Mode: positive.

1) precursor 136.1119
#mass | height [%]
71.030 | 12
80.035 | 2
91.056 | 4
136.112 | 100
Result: Ion formula C9H14N+; adduct and structure open. tR 388 s.

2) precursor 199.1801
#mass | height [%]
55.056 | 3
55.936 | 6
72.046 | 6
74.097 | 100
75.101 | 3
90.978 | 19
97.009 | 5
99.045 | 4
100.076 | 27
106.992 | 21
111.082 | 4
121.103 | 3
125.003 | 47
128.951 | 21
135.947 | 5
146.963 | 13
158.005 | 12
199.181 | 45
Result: Ion C11H23N2O+, likely [M+H]+ of C11H22N2O; structure open. tR 389 s.

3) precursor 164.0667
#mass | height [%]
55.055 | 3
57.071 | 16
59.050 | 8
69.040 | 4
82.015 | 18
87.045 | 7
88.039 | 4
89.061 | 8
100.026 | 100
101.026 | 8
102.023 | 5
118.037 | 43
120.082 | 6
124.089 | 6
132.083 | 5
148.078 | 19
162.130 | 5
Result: Probably not a sample metabolite as such: magnesium adduct ion, MgC6H10N3O+. tR 390 s.

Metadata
Species named by the depositors: Law enforcement seizures, Powder
Material: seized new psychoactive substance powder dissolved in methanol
Extract: methanol
Title: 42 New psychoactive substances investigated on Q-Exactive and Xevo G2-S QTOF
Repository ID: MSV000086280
